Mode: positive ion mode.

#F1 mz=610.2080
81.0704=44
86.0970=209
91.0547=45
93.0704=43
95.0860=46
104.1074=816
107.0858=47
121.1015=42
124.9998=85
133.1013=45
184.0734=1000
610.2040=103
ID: Tentative formulas, best first: C35H32NO9+, score 0.74. Top candidate: [M+H]+ of C35H31NO9. Assuming C35H32NO9+: main product ions: 107.0858 C8H11+, 104.1074 C5H14NO+, 95.0860 C7H11+, 93.0704 C7H9+, 91.0547 C7H7+, 86.0970 C5H12N+, 81.0704 C6H9+. Observed at 601 s.

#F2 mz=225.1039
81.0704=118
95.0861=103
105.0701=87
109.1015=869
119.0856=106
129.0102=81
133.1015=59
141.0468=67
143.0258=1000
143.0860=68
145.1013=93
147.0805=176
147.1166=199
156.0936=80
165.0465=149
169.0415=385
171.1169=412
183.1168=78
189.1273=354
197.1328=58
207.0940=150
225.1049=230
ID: Likely formula C13H17ClO ([M+H]+, ion C13H18ClO+). Observed at 606 s.
Peaks: 225.1049: precursor; 207.0940: C13H16Cl+ (H2O lost); 189.1273: C13H17O+ (HCl lost); 171.1169: C13H15+ (H3ClO lost); 169.0415: C9H10ClO+ (C4H8 lost); 165.0465: C10H10Cl+ (C3H8O lost); 147.1166: C11H15+ (C2H3ClO lost); 147.0805: C10H11O+ (C3H7Cl lost); 143.0860: C11H11+ (C2H7ClO lost); 143.0258: C7H8ClO+ (C6H10 lost); 141.0468: C8H10Cl+ (C5H8O lost); 129.0102: C6H6ClO+ (C7H12 lost); 119.0856: C9H11+; 109.1015: C8H13+; 105.0701: C8H9+; 95.0861: C7H11+; 81.0704: C6H9+

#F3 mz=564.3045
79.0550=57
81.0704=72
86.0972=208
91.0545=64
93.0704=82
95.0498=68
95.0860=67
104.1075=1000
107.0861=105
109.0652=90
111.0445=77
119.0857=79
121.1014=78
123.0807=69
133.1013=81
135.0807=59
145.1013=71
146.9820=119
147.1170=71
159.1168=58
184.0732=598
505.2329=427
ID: Tentatively the lipid LPC 20:5 (C28H48NO7P, [M+Na]+). Observed at 588 s.
Peaks: 505.2329: C25H39NaO7P+ (C3H9N lost); 159.1168: C12H15+; 147.1170: C11H15+; 146.9820: C2H5NaO4P+; 135.0807: C9H11O+; 123.0807: C8H11O+; 119.0857: C9H11+; 111.0445: C6H7O2+; 109.0652: C7H9O+; 107.0861: C8H11+; 104.1075: C5H14NO+; 95.0860: C7H11+; 95.0498: C6H7O+; 93.0704: C7H9+; 91.0545: C7H7+; 86.0972: C5H12N+; 81.0704: C6H9+; 79.0550: C6H7+

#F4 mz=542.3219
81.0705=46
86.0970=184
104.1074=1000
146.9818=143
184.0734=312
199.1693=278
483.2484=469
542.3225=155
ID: Likely formula C26H50NO7P ([M+Na]+, ion C26H50NNaO7P+). Observed at 602 s.
Peaks: 542.3225: precursor; 483.2484: C23H41NaO7P+ (C3H9N lost); 199.1693: C12H23O2+; 146.9818: C2H5NaO4P+; 104.1074: C5H14NO+; 86.0970: C5H12N+; 81.0705: C6H9+

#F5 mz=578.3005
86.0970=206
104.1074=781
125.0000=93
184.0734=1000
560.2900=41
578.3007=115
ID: Low-mass fragments fit 104.1074 C5H14NO+, 86.0970 C5H12N+. Possible markers: 104.1074 (choline). Observed at 591 s.

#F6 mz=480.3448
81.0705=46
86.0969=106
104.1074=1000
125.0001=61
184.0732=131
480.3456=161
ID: Probably LPC O-16:1, C24H50NO6P, as [M+H]+. Observed at 600 s.
Peaks: 480.3456: precursor; 184.0732: C5H15NO4P+; 125.0001: C2H6O4P+; 104.1074: C5H14NO+; 86.0969: C5H12N+; 81.0705: C6H9+

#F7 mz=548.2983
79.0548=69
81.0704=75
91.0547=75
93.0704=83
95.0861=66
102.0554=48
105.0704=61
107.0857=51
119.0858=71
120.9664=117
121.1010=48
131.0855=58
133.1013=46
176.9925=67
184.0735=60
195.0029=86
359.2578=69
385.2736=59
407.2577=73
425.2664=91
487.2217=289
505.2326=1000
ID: Composition C26H47NO9P+; not identified further. A better scan would help confirm this. Some main peaks are unassigned, so the spectrum may be mixed. Observed at 598 s.

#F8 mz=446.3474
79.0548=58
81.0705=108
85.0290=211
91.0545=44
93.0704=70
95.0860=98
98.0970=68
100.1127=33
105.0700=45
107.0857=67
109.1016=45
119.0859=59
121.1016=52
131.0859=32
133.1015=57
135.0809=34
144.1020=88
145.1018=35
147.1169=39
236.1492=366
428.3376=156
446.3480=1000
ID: Likely formula C24H47NO6 ([M+H]+, ion C24H48NO6+). Observed at 598 s.
Peaks: 446.3480: precursor; 428.3376: C24H46NO5+ (H2O lost); 236.1492: C10H22NO5+; 147.1169: C11H15+; 144.1020: C7H14NO2+; 135.0809: C9H11O+; 131.0859: C10H11+; 119.0859: C9H11+; 109.1016: C8H13+; 107.0857: C8H11+; 105.0700: C8H9+; 100.1127: C6H14N+; 98.0970: C6H12N+; 95.0860: C7H11+; 93.0704: C7H9+; 91.0545: C7H7+; 85.0290: C4H5O2+; 81.0705: C6H9+; 79.0548: C6H7+

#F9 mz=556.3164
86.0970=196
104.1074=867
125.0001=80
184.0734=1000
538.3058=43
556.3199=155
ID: Low-mass fragments fit 104.1074 C5H14NO+, 86.0970 C5H12N+. Possible markers: 104.1074 (choline). Observed at 609 s.

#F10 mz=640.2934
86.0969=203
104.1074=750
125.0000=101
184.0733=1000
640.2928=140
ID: Tentative formulas, best first: C24H51NO16P+, score 0.64; C29H47NNaO13+, score 0.35. Top candidate: [M+H]+ of C24H50NO16P. Assuming C24H51NO16P+: fragment formulas: 184.0733 C5H15NO4P+, 125.0000 C2H6O4P+, 104.1074 C5H14NO+, 86.0969 C5H12N+. Observed at 609 s.

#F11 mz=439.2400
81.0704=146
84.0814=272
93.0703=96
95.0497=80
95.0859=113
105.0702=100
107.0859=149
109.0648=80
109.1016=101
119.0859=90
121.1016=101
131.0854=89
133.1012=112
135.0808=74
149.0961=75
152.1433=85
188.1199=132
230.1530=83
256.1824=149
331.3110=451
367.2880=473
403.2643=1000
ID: Precursor loses HCl to 403.2643. Low-mass fragments fit 149.0961 C10H13O+, 135.0808 C9H11O+, 119.0859 C9H11+, 109.1016 C8H13+, 109.0648 C7H9O+, 107.0859 C8H11+, 105.0702 C8H9+, 95.0859 C7H11+, 95.0497 C6H7O+, 93.0703 C7H9+, 84.0814 C5H10N+, 81.0704 C6H9+. Possible markers: 84.0814 (lysine or pipecolate immonium). Observed at 588 s.

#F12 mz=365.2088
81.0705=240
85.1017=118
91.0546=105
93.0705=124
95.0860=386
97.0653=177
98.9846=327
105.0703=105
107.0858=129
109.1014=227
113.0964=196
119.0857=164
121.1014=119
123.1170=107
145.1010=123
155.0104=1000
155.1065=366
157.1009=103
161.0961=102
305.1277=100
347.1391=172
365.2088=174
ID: Low-mass fragments fit 123.1170 C9H15+, 119.0857 C9H11+, 113.0964 C7H13O+, 109.1014 C8H13+, 107.0858 C8H11+, 105.0703 C8H9+, 97.0653 C6H9O+, 95.0860 C7H11+, 93.0705 C7H9+, 91.0546 C7H7+, 85.1017 C6H13+, 81.0705 C6H9+. Observed at 607 s.

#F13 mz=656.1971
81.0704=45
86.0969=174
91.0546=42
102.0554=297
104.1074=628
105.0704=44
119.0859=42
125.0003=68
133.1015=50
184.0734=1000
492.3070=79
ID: Tentative formulas, best first: C32H34NO14+, score 0.79. Assuming C32H34NO14+: main product ions: 119.0859 C9H11+, 105.0704 C8H9+, 91.0546 C7H7+, 81.0704 C6H9+. Observed at 609 s.

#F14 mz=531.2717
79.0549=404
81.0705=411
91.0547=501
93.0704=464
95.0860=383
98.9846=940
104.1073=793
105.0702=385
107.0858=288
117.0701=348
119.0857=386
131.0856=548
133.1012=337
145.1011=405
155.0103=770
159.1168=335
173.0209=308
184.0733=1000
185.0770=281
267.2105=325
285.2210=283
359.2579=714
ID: Low-mass fragments fit 131.0856 C10H11+, 119.0857 C9H11+, 117.0701 C9H9+, 107.0858 C8H11+, 105.0702 C8H9+, 104.1073 C5H14NO+, 95.0860 C7H11+, 93.0704 C7H9+, 91.0547 C7H7+, 81.0705 C6H9+, 79.0549 C6H7+. Possible markers: 104.1073 (choline), 91.0547 (benzyl or tropylium). Observed at 597 s.

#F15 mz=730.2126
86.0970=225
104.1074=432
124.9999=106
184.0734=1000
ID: Low-mass fragments fit 104.1074 C5H14NO+, 86.0970 C5H12N+. Possible markers: 104.1074 (choline). Observed at 610 s.

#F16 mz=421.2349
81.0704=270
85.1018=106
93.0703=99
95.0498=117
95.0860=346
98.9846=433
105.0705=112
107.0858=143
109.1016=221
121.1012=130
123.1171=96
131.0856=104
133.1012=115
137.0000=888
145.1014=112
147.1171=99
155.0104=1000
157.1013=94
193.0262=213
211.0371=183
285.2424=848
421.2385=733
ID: Tentatively the lipid LPG 14:0 (C20H41O9P, [M+H-2H2O]+). Observed at 590 s.
Peaks: 421.2385: precursor; 285.2424: C17H33O3+; 211.0371: C6H12O6P+; 193.0262: C6H10O5P+; 157.1013: C12H13+; 155.0104: C3H8O5P+; 147.1171: C11H15+; 137.0000: C3H6O4P+; 131.0856: C10H11+; 123.1171: C9H15+; 109.1016: C8H13+; 107.0858: C8H11+; 105.0705: C8H9+; 98.9846: H4O4P+; 95.0860: C7H11+; 95.0498: C6H7O+; 93.0703: C7H9+; 85.1018: C6H13+; 81.0704: C6H9+

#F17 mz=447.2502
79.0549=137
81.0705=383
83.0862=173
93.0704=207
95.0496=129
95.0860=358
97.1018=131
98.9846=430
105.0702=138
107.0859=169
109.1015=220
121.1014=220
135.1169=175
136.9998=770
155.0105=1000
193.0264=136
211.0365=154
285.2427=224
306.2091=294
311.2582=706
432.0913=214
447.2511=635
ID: Tentative composition C22H40O7P+. Likely class: Glycerophospholipids. Observed at 604 s.
Peaks: 447.2511: precursor; 311.2582: C19H35O3+; 285.2427: C17H33O3+; 211.0365: C6H12O6P+; 193.0264: C6H10O5P+; 155.0105: C3H8O5P+; 136.9998: C3H6O4P+; 135.1169: C10H15+; 109.1015: C8H13+; 107.0859: C8H11+; 105.0702: C8H9+; 98.9846: H4O4P+; 97.1018: C7H13+; 95.0860: C7H11+; 95.0496: C6H7O+; 93.0704: C7H9+; 83.0862: C6H11+; 81.0705: C6H9+; 79.0549: C6H7+

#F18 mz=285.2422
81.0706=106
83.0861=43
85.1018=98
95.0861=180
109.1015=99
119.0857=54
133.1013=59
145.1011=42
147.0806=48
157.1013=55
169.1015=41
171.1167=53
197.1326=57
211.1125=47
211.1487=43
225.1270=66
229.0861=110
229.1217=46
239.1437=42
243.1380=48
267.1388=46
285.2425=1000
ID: Tentative composition C17H33O3+. Observed at 591 s.

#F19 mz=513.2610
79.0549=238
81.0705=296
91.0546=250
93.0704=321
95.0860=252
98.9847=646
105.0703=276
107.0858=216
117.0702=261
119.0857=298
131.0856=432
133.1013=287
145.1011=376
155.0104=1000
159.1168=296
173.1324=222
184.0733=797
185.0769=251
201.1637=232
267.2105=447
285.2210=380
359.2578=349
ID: Low-mass fragments fit 131.0856 C10H11+, 119.0857 C9H11+, 117.0702 C9H9+, 107.0858 C8H11+, 105.0703 C8H9+, 95.0860 C7H11+, 93.0704 C7H9+, 91.0546 C7H7+, 81.0705 C6H9+, 79.0549 C6H7+. Possible markers: 91.0546 (benzyl or tropylium). Observed at 597 s.

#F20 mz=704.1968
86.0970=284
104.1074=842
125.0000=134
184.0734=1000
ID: Low-mass fragments fit 104.1074 C5H14NO+, 86.0970 C5H12N+. Possible markers: 104.1074 (choline). Observed at 600 s.

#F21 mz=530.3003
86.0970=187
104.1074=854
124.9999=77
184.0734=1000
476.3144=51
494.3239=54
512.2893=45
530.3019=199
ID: Low-mass fragments fit 104.1074 C5H14NO+, 86.0970 C5H12N+. Possible markers: 104.1074 (choline). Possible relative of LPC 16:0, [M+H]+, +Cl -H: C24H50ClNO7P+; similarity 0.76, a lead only. Observed at 601 s.

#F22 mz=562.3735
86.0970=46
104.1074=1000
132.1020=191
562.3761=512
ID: Tentatively LDGCC 22:6, CCC=CCC=CCC=CCC=CCC=CCC=CCCC(=O)OCC(O)COC(OCC[N+](C)(C)C)C(=O)[O-] or a related isomer (C32H51NO7, [M+H]+). Likely class: Glycerolipids. Observed at 604 s.
Possible structures for C32H51NO7 [M+H]+ (probability): LDGCC 22:6, CCC=CCC=CCC=CCC=CCC=CCC=CCCC(=O)OCC(O)COC(OCC[N+](C)(C)C)C(=O)[O-] 0.67; CCC=CCC=CCC=CCC=CCC=CCC=CCCC(=O)OC(CO)COC(OCC[N+](C)(C)C)C(=O)[O-] (in silico) 0.03; something else 0.30
Peaks: 562.3761: precursor; 132.1020: C6H14NO2+; 104.1074: C5H14NO+; 86.0970: C5H12N+

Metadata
Source given for the study: environmental samples
Instrument: Q Exactive
Preparation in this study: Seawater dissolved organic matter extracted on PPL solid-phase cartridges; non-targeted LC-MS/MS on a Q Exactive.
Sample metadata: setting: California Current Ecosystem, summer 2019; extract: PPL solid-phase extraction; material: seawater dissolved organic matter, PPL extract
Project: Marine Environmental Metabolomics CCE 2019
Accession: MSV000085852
